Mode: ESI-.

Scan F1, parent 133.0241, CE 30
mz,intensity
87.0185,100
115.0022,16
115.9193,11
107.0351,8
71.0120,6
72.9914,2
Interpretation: Losses from the precursor: CH2O2 to 87.0185. Low-mass fragments fit 71.0120 C3H3O2-. Ranked ion formulas (unconfirmed): C3H5N2O4- (score 0.82, explains 62%). Elutes at 449 s.

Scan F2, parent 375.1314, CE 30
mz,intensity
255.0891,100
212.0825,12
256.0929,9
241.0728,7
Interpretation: [M-H]- of C17H20N4O6, probably Riboflavin, Cc1cc2nc3c(=O)[nH]c(=O)nc-3n(CC(O)C(O)C(O)CO)c2cc1C. Class: Pteridines and derivatives. Estimated probability 0.79. Elutes at 455 s.
Ranked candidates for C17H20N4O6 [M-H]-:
- Riboflavin, Cc1cc2nc3c(=O)[nH]c(=O)nc-3n(CC(O)C(O)C(O)CO)c2cc1C, p=79%
- Cc1cc(CC(O)C(O)C(O)CO)c2nc3[nH]c(=O)[nH]c(=O)c3nc2c1C, p=7%
- Cc1cc2nc(-c3nnco3)c(=O)n(CC(O)C(O)C(O)CO)c2cc1C, p=4%
- not listed, p=10%

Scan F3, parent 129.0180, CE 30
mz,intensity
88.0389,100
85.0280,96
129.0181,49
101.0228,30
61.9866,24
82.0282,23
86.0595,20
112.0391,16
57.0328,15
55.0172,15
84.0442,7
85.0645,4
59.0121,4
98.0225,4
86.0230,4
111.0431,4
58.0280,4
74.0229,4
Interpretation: Losses from the precursor: CO to 101.0228, CO2 to 85.0280. Low-mass fragments fit 57.0328 C3H5O-, 55.0172 C3H3O-. The spectrum may be mixed. Elutes at 438 s.

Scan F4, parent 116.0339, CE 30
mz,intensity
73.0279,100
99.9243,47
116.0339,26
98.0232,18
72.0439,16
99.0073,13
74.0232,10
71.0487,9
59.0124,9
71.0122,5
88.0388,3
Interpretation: Losses from the precursor: HNCO to 73.0279. Low-mass fragments fit 74.0232 C2H4NO2-, 73.0279 C3H5O2-, 72.0439 C3H6NO-. The spectrum may be mixed. Elutes at 438 s.

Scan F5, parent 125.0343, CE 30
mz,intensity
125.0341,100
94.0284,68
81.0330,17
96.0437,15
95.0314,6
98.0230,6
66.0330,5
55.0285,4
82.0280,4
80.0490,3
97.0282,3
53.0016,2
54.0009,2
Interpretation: Ion C5H5N2O2-, likely [M-H]- of C5H6N2O2; structure open. Elutes at 453 s.

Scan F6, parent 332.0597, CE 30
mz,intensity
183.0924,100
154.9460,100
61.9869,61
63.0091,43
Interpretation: Tentative composition C11H15ClN5O3S-. This ion alone may not settle the call. Estimated probability 0.64. Elutes at 443 s.

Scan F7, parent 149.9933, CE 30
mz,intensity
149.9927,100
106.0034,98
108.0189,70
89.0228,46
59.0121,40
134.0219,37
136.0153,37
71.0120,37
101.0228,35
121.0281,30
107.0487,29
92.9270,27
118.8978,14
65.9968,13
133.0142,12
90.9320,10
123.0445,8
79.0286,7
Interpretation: Losses from the precursor: CO2 to 106.0034. Low-mass fragments fit 89.0228 C3H5O3-, 71.0120 C3H3O2-, 59.0121 C2H3O2-. Elutes at 440 s.

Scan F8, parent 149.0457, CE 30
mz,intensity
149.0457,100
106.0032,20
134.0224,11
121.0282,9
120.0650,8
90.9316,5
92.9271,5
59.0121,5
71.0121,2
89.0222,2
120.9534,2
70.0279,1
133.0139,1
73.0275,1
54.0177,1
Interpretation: Tentative composition C6H5N4O-. Estimated probability 0.64. Elutes at 437 s.

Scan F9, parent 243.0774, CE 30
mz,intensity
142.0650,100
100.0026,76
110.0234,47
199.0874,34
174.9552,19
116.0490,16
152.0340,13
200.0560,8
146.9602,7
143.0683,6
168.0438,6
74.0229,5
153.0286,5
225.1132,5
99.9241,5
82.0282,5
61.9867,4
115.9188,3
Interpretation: Losses from the precursor: CO2 to 199.0874. Low-mass fragments fit 142.0650 C10H8N-, 100.0026 C3H2NO3-, 74.0229 C2H4NO2-. Ranked ion formulas (unconfirmed): C13H11N2O3- (score 0.81, explains 81%). The first would be C13H12N2O3 as [M-H]-. The spectrum may be mixed. Elutes at 446 s.

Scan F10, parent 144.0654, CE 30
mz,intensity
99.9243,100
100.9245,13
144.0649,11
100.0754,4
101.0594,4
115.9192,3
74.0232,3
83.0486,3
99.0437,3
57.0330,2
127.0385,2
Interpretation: The ion is C6H10NO3-. Some main peaks are unassigned, so the spectrum may be mixed. The spectrum may be mixed. Elutes at 445 s.

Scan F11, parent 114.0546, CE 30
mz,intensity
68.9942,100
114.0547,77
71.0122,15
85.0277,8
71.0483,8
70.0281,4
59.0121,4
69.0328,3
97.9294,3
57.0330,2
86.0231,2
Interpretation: Ion C5H8NO2-, likely [M-H]- of C5H9NO2; structure open. Elutes at 439 s.

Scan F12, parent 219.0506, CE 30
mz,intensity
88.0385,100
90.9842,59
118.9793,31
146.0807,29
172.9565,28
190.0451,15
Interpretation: Low-mass fragments fit 88.0385 C3H6NO2-. Elutes at 450 s.

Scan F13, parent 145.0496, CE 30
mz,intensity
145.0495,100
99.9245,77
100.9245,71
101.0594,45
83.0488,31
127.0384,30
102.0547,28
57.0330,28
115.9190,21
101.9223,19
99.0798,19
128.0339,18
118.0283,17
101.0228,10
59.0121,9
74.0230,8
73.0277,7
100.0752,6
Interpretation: Losses from the precursor: H2O to 127.0384, CO2 to 101.0594. Low-mass fragments fit 74.0230 C2H4NO2-, 59.0121 C2H3O2-, 57.0330 C3H5O-. The spectrum may be mixed. Elutes at 442 s.

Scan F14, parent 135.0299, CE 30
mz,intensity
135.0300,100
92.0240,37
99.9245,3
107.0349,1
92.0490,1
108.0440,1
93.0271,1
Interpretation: Losses from the precursor: HNCO to 92.0240. The ion is C5H3N4O-. Class: Imidazopyrimidines. A better scan would help confirm this. Estimated probability 0.98. Elutes at 447 s.

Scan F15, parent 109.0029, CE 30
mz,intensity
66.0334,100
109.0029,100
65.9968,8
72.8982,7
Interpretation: Tentative composition C4HN2O2-. Possibly formed in the source. Elutes at 450 s.

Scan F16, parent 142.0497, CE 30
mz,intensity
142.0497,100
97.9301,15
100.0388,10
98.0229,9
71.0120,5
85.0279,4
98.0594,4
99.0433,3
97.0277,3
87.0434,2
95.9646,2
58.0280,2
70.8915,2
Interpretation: Losses from the precursor: C2H2O to 100.0388, HNCO to 99.0433, CO2 to 98.0594, CH3NO to 97.0277. Tentative composition C6H8NO3-. Estimated probability 0.86. Elutes at 444 s.

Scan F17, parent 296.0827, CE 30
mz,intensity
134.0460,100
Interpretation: Likely 5'-methylthioadenosine, CSCC1OC(n2cnc3c(N)ncnc32)C(O)C1O or a close isomer (C11H15N5O3S, [M-H]-). A better scan would help confirm this. Estimated probability 0.70. Elutes at 443 s.
Ranked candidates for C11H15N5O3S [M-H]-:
- 5'-methylthioadenosine, CSCC1OC(n2cnc3c(N)ncnc32)C(O)C1O, p=13%
- not listed, p=87%

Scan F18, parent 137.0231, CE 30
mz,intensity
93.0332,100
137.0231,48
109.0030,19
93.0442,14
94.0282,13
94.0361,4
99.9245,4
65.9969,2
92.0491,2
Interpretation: Losses from the precursor: CO2 to 93.0332. Ranked ion formulas (unconfirmed): C7H5O3- (score 0.69, explains 28%). The first would be C7H6O3 as [M-H]-. The spectrum may be mixed. Elutes at 447 s.

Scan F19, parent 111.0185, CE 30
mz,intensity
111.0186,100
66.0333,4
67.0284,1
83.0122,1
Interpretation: Losses from the precursor: CO2 to 67.0284. Ion C4H3N2O2-, likely [M-H]- of C4H4N2O2; structure open. Elutes at 448 s.

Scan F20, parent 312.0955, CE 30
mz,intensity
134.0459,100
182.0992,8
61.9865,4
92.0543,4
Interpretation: The ion is C11H14N5O6-. A better scan would help confirm this. Estimated probability 0.96. Elutes at 445 s.

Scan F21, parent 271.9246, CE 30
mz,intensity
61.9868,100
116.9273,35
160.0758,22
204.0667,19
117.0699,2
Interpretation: Reads as inorganic or metal-containing ion. Estimated probability 0.80. Elutes at 450 s.

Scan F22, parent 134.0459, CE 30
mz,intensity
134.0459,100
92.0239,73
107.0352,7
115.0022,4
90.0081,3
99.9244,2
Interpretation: No confident match or formula. Elutes at 455 s.

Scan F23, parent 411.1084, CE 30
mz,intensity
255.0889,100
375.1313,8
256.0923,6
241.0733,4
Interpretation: [M+Cl]- of C17H20N4O6, probably Riboflavin, Cc1cc2nc3c(=O)[nH]c(=O)nc-3n(CC(O)C(O)C(O)CO)c2cc1C. Class: Pteridines and derivatives. Estimated probability 0.75. Elutes at 455 s.
Ranked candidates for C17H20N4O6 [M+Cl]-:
- Riboflavin, Cc1cc2nc3c(=O)[nH]c(=O)nc-3n(CC(O)C(O)C(O)CO)c2cc1C, p=75%
- Cc1cc2nc(-c3nnco3)c(=O)n(CC(O)C(O)C(O)CO)c2cc1C, p=7%
- Cc1cc(CC(O)C(O)C(O)CO)c2nc3[nH]c(=O)[nH]c(=O)c3nc2c1C, p=5%
- Cc1cc2nc3[nH]c(=O)n(CC(O)C(O)C(O)CO)c(=O)c3nc2cc1C, p=5%
- Cc1cccc2c1nc1c(=O)n(C)c(=O)nc-1n2CC(O)C(O)C(O)CO, p=4%
- not listed, p=4%

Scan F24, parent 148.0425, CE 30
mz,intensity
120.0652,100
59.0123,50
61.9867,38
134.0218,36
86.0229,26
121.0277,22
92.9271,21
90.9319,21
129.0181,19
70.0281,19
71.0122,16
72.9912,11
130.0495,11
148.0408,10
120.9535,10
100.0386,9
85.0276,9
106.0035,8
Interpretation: Low-mass fragments fit 86.0229 C3H4NO2-, 70.0281 C3H4NO-, 59.0123 C2H3O2-. Elutes at 441 s.

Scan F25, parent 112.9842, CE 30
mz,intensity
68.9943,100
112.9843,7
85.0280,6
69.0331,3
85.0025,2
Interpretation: Losses from the precursor: CO2 to 68.9943. [M-H]- of C2HF3O2, probably Trifluoroacetic acid, O=C(O)C(F)(F)F. Class: Carboxylic acids and derivatives. Estimated probability 0.82. Elutes at 451 s.
Ranked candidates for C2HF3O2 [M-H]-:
- Trifluoroacetic acid, O=C(O)C(F)(F)F, p=82%
- not listed, p=18%

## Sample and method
Organism or sample type: Mus musculus
Instrument: Thermo Q Exactive Orbitrap
Method: negative mode
Treatment: unilateral ischemia-reperfusion (UIR)
Time: day 21 after surgery
Strain: C57BL/6
Material: kidney
Study: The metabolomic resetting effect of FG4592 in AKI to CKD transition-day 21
